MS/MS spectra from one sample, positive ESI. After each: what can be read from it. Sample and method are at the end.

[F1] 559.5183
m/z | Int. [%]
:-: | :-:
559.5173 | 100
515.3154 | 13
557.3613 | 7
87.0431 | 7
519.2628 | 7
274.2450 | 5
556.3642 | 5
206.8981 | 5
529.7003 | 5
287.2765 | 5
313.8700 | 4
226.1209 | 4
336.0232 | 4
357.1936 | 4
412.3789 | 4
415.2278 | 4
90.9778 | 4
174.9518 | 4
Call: Ion formula probably C34H68N2NaO2+. This ion alone may not settle the call. tR 10.4 min.

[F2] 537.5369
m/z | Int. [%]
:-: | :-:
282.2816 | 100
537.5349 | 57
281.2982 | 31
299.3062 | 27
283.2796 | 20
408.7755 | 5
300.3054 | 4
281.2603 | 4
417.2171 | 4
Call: Ion formula C34H69N2O2+; adduct and structure open. A better scan would help confirm this. tR 10.5 min.

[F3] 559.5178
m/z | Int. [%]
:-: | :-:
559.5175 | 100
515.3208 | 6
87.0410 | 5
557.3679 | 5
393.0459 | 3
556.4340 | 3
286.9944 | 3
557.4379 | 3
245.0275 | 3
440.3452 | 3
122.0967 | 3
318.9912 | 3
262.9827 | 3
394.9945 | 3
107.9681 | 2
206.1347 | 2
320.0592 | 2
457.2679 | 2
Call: Ion formula probably C34H68N2NaO2+. This ion alone may not settle the call. tR 10.5 min.

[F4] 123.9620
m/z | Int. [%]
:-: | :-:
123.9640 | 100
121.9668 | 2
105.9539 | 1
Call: Reads as inorganic or metal-containing ion. A better scan would help confirm this. Estimated probability 0.72. tR 10.3 min.

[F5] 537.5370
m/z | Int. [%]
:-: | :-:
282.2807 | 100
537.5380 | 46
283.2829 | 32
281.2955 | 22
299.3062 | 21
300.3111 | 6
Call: Ion formula C34H69N2O2+; adduct and structure open. A better scan would help confirm this. tR 10.5 min.

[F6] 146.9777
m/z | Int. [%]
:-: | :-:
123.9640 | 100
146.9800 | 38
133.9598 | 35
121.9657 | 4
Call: Reads as inorganic or metal-containing ion. Estimated probability 0.80. tR 10.3 min.

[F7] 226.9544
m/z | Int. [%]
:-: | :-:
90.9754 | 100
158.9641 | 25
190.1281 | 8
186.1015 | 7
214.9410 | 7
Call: Reads as inorganic or metal-containing ion. Estimated probability 0.65. tR 10.4 min.

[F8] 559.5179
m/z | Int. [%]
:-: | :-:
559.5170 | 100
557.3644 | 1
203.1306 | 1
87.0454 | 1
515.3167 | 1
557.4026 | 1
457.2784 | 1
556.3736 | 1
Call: Ion formula probably C34H68N2NaO2+. This ion alone may not settle the call. tR 10.5 min.

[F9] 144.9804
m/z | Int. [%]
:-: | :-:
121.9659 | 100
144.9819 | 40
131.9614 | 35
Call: Reads as inorganic or metal-containing ion. Estimated probability 0.80. tR 10.3 min.

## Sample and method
Sample origin: Homo sapiens
MS platform: maXis impact HD
Extract: 90% ethanol-water
Material: stool (fecal swab)
Method: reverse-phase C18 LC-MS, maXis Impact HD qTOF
Title: American Gut Phase 1 - Metabolomics
